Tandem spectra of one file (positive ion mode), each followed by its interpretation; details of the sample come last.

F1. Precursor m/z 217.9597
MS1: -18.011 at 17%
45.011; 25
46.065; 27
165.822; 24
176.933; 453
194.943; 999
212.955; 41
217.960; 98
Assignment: Probably not a sample metabolite as such: salt cluster ion, C4H7NO3NaK2+. Retention time: 0.4 min. Collision energy 35.

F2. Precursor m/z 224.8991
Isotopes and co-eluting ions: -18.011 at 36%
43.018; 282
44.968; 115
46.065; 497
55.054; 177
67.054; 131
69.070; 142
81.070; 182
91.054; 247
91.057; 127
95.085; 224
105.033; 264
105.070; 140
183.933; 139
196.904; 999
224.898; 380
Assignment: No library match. Formula: undetermined. Precursor loses CO to 196.904. Retention time: 0.8 min. Collision energy 35.

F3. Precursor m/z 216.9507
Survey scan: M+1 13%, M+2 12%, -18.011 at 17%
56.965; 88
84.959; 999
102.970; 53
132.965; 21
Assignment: Likely inorganic or metal-containing ion. Retention time: 0.8 min. Collision energy 35.

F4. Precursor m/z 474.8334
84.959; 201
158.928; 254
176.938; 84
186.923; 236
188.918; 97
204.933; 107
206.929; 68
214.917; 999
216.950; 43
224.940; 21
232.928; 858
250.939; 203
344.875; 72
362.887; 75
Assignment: Likely inorganic or metal-containing ion. Retention time: 0.9 min. Collision energy 35.

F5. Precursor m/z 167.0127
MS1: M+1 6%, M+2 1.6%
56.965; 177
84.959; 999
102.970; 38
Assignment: Likely inorganic or metal-containing ion. Retention time: 0.9 min. Collision energy 35.

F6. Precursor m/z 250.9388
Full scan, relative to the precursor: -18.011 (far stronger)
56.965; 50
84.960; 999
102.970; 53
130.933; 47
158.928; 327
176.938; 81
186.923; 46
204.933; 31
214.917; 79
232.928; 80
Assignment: Likely inorganic or metal-containing ion. Retention time: 0.9 min. Collision energy 35.

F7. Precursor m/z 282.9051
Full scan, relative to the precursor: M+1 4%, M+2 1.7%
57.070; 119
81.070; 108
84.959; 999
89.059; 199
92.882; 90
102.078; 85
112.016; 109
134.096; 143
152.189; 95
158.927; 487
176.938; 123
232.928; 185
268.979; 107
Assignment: Likely inorganic or metal-containing ion. Retention time: 0.9 min. Collision energy 35.

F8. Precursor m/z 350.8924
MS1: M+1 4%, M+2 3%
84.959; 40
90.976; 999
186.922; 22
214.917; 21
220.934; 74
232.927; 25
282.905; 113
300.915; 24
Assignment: Likely inorganic or metal-containing ion. Retention time: 0.9 min. Collision energy 35.

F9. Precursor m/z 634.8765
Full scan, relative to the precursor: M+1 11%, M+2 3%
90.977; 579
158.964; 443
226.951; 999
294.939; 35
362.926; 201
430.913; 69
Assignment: Likely inorganic or metal-containing ion. Retention time: 0.9 min. Collision energy 35.

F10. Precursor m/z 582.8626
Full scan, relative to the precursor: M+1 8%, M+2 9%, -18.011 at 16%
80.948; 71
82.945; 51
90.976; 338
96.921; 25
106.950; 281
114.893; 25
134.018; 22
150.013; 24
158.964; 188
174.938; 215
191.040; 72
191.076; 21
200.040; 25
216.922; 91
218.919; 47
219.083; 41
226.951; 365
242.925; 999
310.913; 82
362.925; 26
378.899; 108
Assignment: Likely inorganic or metal-containing ion. Retention time: 1.0 min. Collision energy 35.

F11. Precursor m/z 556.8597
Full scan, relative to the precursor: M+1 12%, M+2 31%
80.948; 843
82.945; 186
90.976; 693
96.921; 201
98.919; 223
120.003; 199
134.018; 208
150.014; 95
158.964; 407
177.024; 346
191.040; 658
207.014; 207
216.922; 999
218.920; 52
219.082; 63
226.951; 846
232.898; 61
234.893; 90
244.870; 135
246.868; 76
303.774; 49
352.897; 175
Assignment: Likely inorganic or metal-containing ion. Retention time: 1.0 min. Collision energy 35.

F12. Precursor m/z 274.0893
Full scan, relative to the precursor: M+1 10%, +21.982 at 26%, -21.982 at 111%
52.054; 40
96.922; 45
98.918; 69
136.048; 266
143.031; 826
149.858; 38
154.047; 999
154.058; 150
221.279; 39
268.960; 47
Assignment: Tentatively CC(NC(C=O)C(O)C(O)C(O)CO)C(=O)O (C9H17NO7, [M+Na]+). Retention time: 1.1 min. Collision energy 35.
Candidates for C9H17NO7 [M+Na]+, with the chance of each: CC(NC(C=O)C(O)C(O)C(O)CO)C(=O)O 0.69 | CC(NC1C(O)OC(CO)C(O)C1O)C(=O)O (in silico) 0.03 | not listed 0.28
Peaks: m/z 154.047 C5H9NNaO3+ | m/z 143.031 C4H8NaO4+

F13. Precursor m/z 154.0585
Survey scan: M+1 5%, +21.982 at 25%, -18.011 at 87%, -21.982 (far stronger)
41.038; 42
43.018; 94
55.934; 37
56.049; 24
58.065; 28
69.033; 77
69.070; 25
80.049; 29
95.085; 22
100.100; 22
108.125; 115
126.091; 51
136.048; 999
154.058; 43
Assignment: Tentatively Creatine, CN(CC(=O)O)C(=N)N (C4H9N3O2, [M+Na]+). Retention time: 1.1 min. Collision energy 35.
Candidates for C4H9N3O2 [M+Na]+, with the chance of each: Creatine, CN(CC(=O)O)C(=N)N 0.69 | not listed 0.31
Peaks: m/z 154.058 C4H9N3NaO2+ (precursor) | m/z 136.048 C4H7N3NaO+ (H2O lost) | m/z 43.018 C2H3O+ | m/z 41.038 C3H5+

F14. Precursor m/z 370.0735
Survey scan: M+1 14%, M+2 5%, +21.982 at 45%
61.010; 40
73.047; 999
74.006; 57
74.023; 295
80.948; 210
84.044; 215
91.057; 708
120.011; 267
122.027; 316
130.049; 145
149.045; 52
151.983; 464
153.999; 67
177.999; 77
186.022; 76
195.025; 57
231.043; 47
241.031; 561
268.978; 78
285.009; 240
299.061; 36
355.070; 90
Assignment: C11H20N3O7S2+; most likely C11H19N3O7S2 as [M+H]+. No structure assigned. Class: Carboxylic acids and derivatives. Retention time: 1.1 min. Collision energy 35.
Candidates for C11H19N3O7S2 [M+H]+, with the chance of each: NC(CCC(=O)NC(CSSCC(N)C(=O)O)C(=O)O)C(=O)O 0.50 | not listed 0.50
Peaks: m/z 285.009 C8H13O7S2+ (C3H7N3 lost) | m/z 268.978 C7H9O7S2+ | m/z 241.031 C6H13N2O4S2+ | m/z 231.043 C8H11N2O4S+ | m/z 195.025 C5H11N2O2S2+ | m/z 186.022 C7H8NO3S+ | m/z 153.999 C3H8NO2S2+ | m/z 130.049 C5H8NO3+ | m/z 122.027 C3H8NO2S+ | m/z 120.011 C3H6NO2S+ | m/z 91.057 C4H11S+ | m/z 84.044 C4H6NO+ | m/z 74.023 C2H4NO2+ | m/z 74.006 C2H4NS+ | m/z 61.010 C2H5S+

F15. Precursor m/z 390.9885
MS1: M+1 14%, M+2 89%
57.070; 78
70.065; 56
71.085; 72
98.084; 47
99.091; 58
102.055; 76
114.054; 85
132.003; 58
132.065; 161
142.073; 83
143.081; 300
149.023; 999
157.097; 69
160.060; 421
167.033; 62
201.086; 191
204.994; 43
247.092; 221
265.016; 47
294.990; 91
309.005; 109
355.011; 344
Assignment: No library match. Formula: undetermined. Precursor loses HCl to 355.011. Low-mass fragments fit 160.060 C6H10NO4+, 157.097 C7H13N2O2+, 143.081 C6H11N2O2+, 132.065 C5H10NO3+, 114.054 C5H8NO2+, 102.055 C4H8NO2+, 99.091 C5H11N2+, 71.085 C5H11+, 70.065 C4H8N+, 57.070 C4H9+. Retention time: 1.3 min. Collision energy 35.

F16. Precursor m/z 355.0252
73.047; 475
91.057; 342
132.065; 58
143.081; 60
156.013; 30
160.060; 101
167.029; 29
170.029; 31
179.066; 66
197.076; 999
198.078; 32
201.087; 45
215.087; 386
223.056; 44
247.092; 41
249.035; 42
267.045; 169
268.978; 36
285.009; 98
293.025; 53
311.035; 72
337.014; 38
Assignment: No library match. Formula: undetermined. Low-mass fragments fit 143.081 C6H11N2O2+, 132.065 C5H10NO3+. The spectrum may be mixed. Retention time: 1.3 min. Collision energy 35.

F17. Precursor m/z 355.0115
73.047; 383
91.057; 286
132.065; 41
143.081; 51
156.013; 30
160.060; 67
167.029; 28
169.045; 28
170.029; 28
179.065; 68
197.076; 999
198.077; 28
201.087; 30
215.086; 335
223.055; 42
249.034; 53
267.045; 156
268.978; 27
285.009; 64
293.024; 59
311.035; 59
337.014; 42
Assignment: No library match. Formula: undetermined. Low-mass fragments fit 143.081 C6H11N2O2+. The spectrum may be mixed. Retention time: 1.3 min. Collision energy 35.

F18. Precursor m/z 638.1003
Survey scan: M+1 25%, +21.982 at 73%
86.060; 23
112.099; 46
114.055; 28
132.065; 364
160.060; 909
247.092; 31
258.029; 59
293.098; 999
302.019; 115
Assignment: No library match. Formula: undetermined. Low-mass fragments fit 160.060 C6H10NO4+, 132.065 C5H10NO3+. Retention time: 1.3 min. Collision energy 35.

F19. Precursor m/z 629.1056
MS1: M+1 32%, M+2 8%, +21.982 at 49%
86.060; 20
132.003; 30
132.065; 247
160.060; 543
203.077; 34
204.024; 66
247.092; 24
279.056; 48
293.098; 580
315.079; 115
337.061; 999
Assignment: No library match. Candidate ion formulas, none certain: C19H25N4O20+ (score 0.53, explains 90%). Top candidate: [M+H]+ of C19H24N4O20. Under C19H25N4O20+: main product ions: 337.061 C9H13N4O10+, 293.098 C10H17N2O8+, 204.024 C5H6N3O6+, 160.060 C6H10NO4+, 132.065 C5H10NO3+. Retention time: 1.3 min. Collision energy 35.

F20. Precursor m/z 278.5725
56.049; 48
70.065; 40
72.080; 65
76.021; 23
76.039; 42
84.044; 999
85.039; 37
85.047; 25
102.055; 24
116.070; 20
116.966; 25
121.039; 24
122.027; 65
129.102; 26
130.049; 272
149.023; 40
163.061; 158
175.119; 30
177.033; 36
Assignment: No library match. Formula: undetermined. Low-mass fragments fit 72.080 C4H10N+. The spectrum may be mixed. Retention time: 1.6 min. Collision energy 35.

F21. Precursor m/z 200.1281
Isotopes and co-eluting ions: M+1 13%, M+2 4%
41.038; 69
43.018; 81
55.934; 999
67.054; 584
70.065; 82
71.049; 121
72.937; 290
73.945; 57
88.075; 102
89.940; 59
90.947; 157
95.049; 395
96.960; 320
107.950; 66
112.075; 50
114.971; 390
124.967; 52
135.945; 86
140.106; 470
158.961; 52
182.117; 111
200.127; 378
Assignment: Best ion formula, uncertain: C10H18NO3+. The call may need more than this one scan. Retention time: 1.7 min. Collision energy 35.

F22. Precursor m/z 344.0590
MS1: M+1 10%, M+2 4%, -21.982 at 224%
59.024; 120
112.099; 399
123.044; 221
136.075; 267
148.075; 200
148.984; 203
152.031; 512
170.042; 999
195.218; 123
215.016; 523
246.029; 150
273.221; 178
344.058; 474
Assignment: Best ion formula, uncertain: C11H15NNaO10+. Class: Carboxylic acids and derivatives. Retention time: 1.8 min. Collision energy 35.
Peaks: m/z 344.058 C11H15NNaO10+ (precursor) | m/z 215.016 C6H8NaO7+ | m/z 170.042 C5H9NNaO4+ | m/z 152.031 C5H7NNaO3+ | m/z 148.075 C9H10NO+ | m/z 136.075 C8H10NO+ | m/z 123.044 C7H7O2+

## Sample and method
Sample origin: Homo sapiens
MS platform: Thermo Orbitrap Fusion Lumos Tribrid
This injection: clinical group: leukemia, short-term responder to CD19 CAR T therapy; treatment: CD19 CAR T cell therapy; material: bone marrow serum; method: reversed-phase positive; time: day 28 after CAR T infusion; sample source: Bone marrow serum
Dataset: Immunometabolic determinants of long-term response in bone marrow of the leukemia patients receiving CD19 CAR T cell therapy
